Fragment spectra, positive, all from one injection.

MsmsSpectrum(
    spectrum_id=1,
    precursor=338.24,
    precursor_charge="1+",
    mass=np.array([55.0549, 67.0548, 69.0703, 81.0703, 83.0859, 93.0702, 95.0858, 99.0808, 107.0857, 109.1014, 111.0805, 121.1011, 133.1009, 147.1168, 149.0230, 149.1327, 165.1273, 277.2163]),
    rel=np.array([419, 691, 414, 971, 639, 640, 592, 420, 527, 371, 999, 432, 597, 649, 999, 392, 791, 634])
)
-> By mass alone: 109.1014 C8H13+, 107.0857 C8H11+, 99.0808 C6H11O+, 95.0858 C7H11+, 93.0702 C7H9+, 83.0859 C6H11+, 81.0703 C6H9+, 69.0703 C5H9+, 67.0548 C5H7+, 55.0549 C4H7+. Formula: undetermined. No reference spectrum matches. RT = 4.2 min

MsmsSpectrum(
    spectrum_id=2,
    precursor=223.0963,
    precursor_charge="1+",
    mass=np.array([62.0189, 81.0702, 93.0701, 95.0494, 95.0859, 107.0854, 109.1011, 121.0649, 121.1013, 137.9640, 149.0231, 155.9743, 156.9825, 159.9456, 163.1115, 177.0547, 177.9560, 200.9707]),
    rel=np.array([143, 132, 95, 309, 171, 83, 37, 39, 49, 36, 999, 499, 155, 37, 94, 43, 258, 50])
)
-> By mass alone: 107.0854 C8H11+, 95.0859 C7H11+, 95.0494 C6H7O+, 93.0701 C7H9+, 81.0702 C6H9+. Formula: undetermined. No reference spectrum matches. RT = 4.2 min

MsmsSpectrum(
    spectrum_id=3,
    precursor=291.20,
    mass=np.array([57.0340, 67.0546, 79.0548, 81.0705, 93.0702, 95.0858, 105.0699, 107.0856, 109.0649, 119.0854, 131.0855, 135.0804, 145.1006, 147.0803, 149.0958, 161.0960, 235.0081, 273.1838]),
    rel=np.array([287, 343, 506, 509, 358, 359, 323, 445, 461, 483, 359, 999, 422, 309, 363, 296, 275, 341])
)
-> By mass alone: 81.0705 C6H9+, 79.0548 C6H7+, 67.0546 C5H7+, 57.0340 C3H5O+. Formula: undetermined. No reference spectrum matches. RT = 4.2 min

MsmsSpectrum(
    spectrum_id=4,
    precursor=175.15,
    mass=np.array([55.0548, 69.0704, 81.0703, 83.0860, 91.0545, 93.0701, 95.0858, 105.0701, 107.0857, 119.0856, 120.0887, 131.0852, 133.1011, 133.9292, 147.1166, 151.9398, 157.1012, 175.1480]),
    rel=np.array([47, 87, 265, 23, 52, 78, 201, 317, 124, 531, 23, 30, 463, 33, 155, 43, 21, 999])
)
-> By mass alone: 119.0856 C9H11+, 107.0857 C8H11+, 105.0701 C8H9+, 95.0858 C7H11+, 93.0701 C7H9+, 91.0545 C7H7+, 81.0703 C6H9+, 69.0704 C5H9+, 55.0548 C4H7+. Formula: undetermined. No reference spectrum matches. RT = 4.2 min

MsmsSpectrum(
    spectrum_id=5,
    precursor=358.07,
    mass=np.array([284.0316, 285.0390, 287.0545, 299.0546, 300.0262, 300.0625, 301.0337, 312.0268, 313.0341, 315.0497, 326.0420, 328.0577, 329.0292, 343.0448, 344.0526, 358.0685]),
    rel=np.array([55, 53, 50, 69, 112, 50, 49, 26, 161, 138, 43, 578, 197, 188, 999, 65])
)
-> Likely iron adduct ion: FeC14H22O7+. RT = 4.3 min

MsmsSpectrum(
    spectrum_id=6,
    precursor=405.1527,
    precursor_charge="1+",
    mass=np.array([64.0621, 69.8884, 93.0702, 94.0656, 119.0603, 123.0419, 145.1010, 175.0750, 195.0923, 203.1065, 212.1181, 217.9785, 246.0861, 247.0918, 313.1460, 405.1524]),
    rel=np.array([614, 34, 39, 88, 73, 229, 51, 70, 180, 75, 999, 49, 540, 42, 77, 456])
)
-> By mass alone: 145.1010 C11H13+, 119.0603 C7H7N2+, 94.0656 C6H8N+. Formula: undetermined. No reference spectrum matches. RT = 4.3 min

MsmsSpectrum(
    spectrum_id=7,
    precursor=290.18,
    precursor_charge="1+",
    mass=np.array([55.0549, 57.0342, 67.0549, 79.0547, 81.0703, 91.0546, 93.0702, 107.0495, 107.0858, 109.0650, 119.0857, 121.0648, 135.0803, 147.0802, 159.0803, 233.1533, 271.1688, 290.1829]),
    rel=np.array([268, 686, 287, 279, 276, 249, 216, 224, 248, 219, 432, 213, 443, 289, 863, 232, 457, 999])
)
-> By mass alone: 81.0703 C6H9+, 79.0547 C6H7+, 67.0549 C5H7+, 57.0342 C3H5O+, 55.0549 C4H7+. Formula: undetermined. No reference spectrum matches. RT = 4.3 min

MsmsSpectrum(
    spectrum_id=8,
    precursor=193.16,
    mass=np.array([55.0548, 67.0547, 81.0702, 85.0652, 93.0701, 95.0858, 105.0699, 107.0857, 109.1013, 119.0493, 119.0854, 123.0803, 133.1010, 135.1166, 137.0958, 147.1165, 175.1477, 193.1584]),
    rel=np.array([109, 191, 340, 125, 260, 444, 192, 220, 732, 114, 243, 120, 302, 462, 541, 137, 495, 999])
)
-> By mass alone: 119.0854 C9H11+, 109.1013 C8H13+, 107.0857 C8H11+, 105.0699 C8H9+, 95.0858 C7H11+, 93.0701 C7H9+, 85.0652 C5H9O+, 81.0702 C6H9+, 67.0547 C5H7+, 55.0548 C4H7+. Formula: undetermined. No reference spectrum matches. RT = 4.4 min

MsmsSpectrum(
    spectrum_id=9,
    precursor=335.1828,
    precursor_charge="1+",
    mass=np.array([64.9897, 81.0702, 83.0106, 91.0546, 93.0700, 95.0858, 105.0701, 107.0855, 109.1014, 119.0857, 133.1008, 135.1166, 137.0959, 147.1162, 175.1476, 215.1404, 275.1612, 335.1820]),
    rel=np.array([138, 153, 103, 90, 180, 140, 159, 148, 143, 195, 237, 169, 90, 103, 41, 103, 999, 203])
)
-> By mass alone: 119.0857 C9H11+, 109.1014 C8H13+, 107.0855 C8H11+, 105.0701 C8H9+, 95.0858 C7H11+, 93.0700 C7H9+, 91.0546 C7H7+, 81.0702 C6H9+. Formula: undetermined. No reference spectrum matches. RT = 4.4 min

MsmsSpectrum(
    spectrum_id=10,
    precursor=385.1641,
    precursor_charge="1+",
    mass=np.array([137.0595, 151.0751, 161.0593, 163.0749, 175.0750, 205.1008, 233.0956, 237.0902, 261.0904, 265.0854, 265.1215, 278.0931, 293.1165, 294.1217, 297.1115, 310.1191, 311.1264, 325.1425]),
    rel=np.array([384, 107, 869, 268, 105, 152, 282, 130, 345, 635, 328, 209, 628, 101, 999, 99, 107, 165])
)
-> Formula: undetermined. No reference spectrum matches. RT = 4.4 min

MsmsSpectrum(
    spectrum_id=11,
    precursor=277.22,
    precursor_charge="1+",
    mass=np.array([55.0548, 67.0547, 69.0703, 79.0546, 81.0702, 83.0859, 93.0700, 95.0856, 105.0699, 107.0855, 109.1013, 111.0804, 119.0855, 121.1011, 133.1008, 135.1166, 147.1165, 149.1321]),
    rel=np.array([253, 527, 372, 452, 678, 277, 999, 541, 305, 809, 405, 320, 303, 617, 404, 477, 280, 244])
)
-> By mass alone: 69.0703 C5H9+, 67.0547 C5H7+, 55.0548 C4H7+. Formula: undetermined. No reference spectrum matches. RT = 4.4 min

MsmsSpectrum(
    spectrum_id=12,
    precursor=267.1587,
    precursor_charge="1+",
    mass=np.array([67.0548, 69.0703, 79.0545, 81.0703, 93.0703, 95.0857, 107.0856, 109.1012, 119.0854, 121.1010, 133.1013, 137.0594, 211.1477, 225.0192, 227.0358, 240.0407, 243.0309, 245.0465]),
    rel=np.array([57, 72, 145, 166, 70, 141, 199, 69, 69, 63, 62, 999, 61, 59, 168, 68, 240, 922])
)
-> By mass alone: 119.0854 C9H11+, 109.1012 C8H13+, 107.0856 C8H11+, 95.0857 C7H11+, 93.0703 C7H9+, 81.0703 C6H9+, 79.0545 C6H7+, 69.0703 C5H9+, 67.0548 C5H7+. Formula: undetermined. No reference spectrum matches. RT = 4.5 min

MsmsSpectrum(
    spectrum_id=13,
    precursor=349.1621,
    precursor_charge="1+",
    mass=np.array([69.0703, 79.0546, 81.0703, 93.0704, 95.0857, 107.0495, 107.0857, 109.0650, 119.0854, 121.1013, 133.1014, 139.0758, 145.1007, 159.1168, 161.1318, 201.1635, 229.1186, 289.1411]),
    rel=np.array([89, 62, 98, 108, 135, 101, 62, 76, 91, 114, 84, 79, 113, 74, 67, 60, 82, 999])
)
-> By mass alone: 159.1168 C12H15+, 145.1007 C11H13+, 119.0854 C9H11+, 109.0650 C7H9O+, 107.0857 C8H11+, 107.0495 C7H7O+, 95.0857 C7H11+, 93.0704 C7H9+, 81.0703 C6H9+, 79.0546 C6H7+, 69.0703 C5H9+. Formula: undetermined. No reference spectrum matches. RT = 4.5 min

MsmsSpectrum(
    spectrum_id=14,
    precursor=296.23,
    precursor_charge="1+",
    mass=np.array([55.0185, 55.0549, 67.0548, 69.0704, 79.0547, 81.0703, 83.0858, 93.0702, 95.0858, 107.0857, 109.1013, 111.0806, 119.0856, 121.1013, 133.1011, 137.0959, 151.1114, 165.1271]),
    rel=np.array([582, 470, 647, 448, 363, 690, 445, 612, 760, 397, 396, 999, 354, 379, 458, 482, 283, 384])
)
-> Ion formula C18H31O3+; adduct and structure open. What was isolated is the M+1 isotope of that ion. RT = 4.5 min

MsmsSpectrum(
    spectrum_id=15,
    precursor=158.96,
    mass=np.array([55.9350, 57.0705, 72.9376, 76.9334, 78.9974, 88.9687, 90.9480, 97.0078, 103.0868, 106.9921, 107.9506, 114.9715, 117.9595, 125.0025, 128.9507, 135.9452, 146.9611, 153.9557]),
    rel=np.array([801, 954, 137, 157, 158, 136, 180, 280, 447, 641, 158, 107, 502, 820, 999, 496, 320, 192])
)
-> Reads as inorganic or metal-containing ion. RT = 4.5 min

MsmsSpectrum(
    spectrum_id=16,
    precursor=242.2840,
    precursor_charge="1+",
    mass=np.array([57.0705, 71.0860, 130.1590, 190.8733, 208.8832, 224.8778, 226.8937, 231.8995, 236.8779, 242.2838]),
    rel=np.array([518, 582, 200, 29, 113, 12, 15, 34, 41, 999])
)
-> By mass alone: 130.1590 C8H20N+, 71.0860 C5H11+, 57.0705 C4H9+. Formula: undetermined. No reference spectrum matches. RT = 4.5 min

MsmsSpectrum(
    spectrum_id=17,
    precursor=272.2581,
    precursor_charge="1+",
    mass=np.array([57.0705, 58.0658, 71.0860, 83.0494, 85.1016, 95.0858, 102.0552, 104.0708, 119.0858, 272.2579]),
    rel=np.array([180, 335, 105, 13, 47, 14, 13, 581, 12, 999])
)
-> By mass alone: 104.0708 C4H10NO2+, 85.1016 C6H13+, 71.0860 C5H11+, 58.0658 C3H8N+, 57.0705 C4H9+. Formula: undetermined. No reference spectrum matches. RT = 4.5 min

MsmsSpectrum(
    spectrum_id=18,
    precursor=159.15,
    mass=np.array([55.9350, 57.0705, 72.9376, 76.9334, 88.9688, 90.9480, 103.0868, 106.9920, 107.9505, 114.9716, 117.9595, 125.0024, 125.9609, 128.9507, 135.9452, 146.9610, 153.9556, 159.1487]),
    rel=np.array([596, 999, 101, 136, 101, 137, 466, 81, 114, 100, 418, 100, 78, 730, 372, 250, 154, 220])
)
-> By mass alone: 103.0868 C4H11N2O+, 57.0705 C4H9+. Formula: undetermined. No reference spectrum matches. RT = 4.5 min

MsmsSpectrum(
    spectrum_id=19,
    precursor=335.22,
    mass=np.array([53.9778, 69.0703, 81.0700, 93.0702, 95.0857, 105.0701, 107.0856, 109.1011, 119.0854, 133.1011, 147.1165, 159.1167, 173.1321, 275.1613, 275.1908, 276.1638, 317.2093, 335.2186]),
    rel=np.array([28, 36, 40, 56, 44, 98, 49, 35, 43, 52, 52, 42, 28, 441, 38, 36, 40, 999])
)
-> By mass alone: 173.1321 C13H17+, 159.1167 C12H15+, 119.0854 C9H11+, 109.1011 C8H13+, 107.0856 C8H11+, 105.0701 C8H9+, 95.0857 C7H11+, 93.0702 C7H9+, 81.0700 C6H9+, 69.0703 C5H9+. Formula: undetermined. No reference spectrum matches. RT = 4.5 min

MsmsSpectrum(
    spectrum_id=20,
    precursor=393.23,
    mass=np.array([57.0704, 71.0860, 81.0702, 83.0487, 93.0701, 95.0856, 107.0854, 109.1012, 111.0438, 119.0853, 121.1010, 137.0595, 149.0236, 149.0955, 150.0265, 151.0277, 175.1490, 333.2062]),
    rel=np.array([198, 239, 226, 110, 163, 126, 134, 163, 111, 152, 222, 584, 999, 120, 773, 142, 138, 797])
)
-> By mass alone: 119.0853 C9H11+, 109.1012 C8H13+, 107.0854 C8H11+, 95.0856 C7H11+, 93.0701 C7H9+, 81.0702 C6H9+, 71.0860 C5H11+, 57.0704 C4H9+. Formula: undetermined. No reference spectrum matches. RT = 4.5 min

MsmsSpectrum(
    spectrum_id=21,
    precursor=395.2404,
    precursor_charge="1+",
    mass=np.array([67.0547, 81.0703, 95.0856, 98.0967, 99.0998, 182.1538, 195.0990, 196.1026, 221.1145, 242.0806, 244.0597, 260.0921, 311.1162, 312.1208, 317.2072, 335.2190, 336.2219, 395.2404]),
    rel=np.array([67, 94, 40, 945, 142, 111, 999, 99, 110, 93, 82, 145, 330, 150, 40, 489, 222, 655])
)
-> By mass alone: 98.0967 C6H12N+, 81.0703 C6H9+, 67.0547 C5H7+. Formula: undetermined. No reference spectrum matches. RT = 4.5 min

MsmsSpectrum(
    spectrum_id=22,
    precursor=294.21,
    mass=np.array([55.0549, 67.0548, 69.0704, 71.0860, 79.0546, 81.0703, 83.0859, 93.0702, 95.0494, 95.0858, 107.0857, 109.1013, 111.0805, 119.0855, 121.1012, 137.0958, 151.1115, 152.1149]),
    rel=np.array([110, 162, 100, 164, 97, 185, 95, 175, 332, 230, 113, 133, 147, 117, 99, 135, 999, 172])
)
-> By mass alone: 93.0702 C7H9+, 83.0859 C6H11+, 81.0703 C6H9+, 79.0546 C6H7+, 71.0860 C5H11+, 69.0704 C5H9+, 67.0548 C5H7+, 55.0549 C4H7+. Formula: undetermined. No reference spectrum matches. RT = 4.6 min

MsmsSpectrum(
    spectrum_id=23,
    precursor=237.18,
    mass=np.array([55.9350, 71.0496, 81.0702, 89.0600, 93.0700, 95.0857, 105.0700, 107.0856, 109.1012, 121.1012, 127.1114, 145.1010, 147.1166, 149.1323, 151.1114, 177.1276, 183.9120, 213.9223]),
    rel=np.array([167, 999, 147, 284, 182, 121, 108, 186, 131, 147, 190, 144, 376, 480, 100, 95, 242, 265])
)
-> By mass alone: 89.0600 C4H9O2+. Formula: undetermined. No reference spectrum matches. RT = 4.6 min

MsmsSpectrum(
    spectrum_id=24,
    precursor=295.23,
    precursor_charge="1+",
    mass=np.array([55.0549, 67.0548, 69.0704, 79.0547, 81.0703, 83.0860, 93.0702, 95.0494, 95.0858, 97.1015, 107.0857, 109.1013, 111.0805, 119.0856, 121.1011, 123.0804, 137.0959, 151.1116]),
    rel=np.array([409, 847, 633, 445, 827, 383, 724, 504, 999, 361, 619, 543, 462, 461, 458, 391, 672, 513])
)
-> By mass alone: 95.0858 C7H11+, 95.0494 C6H7O+, 93.0702 C7H9+, 83.0860 C6H11+, 81.0703 C6H9+, 79.0547 C6H7+, 69.0704 C5H9+, 67.0548 C5H7+, 55.0549 C4H7+. Formula: undetermined. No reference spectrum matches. RT = 4.6 min

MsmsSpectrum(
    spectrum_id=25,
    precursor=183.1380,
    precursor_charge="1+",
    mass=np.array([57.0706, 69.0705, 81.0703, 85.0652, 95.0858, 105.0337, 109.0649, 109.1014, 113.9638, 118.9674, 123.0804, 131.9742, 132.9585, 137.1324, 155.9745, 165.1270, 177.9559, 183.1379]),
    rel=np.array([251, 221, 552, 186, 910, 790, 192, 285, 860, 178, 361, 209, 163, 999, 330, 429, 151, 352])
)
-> By mass alone: 137.1324 C10H17+, 109.1014 C8H13+, 95.0858 C7H11+, 85.0652 C5H9O+, 81.0703 C6H9+, 69.0705 C5H9+, 57.0706 C4H9+. Formula: undetermined. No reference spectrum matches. RT = 4.6 min

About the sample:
Species: Euphorbiaceae
Instrument: Q-Exactive Plus
Preparation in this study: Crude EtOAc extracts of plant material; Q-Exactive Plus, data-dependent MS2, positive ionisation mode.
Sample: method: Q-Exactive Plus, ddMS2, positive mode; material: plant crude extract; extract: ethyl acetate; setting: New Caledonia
Project: New Caledonian Euphorbiaceae part1
MassIVE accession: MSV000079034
